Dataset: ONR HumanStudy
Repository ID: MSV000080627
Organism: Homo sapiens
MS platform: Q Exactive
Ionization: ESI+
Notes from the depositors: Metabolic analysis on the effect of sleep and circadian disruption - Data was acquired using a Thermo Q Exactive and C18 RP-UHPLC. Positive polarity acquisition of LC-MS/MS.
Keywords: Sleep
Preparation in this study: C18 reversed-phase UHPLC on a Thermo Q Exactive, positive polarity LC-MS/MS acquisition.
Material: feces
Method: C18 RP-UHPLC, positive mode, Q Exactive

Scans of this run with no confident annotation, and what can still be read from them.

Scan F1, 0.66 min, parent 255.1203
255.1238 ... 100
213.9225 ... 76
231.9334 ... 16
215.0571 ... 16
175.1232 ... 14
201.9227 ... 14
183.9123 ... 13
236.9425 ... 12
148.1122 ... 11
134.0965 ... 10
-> Best ion formula, uncertain: C13H19O5+. This spectrum alone may not be enough to confirm it. Some main peaks are unassigned, so the spectrum may be mixed.

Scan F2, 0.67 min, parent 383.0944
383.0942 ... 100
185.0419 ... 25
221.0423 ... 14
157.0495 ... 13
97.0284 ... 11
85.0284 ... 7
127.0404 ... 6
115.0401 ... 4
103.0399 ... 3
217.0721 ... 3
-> Best ion formula, uncertain: C15H20NaO10+. (p = 0.69).
Annotated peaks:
383.0942 C15H20NaO10+ (precursor)
221.0423 C9H10NaO5+
217.0721 C9H13O6+
185.0419 C6H10NaO5+
157.0495 C7H9O4+
115.0401 C5H7O3+
103.0399 C4H7O3+
97.0284 C5H5O2+
85.0284 C4H5O2+

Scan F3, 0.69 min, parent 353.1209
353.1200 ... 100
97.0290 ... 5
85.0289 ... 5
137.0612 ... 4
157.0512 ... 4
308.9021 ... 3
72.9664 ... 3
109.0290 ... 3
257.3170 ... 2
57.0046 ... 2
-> Composition C15H22NaO8+; not identified further. Another ion of the same compound would help confirm this.
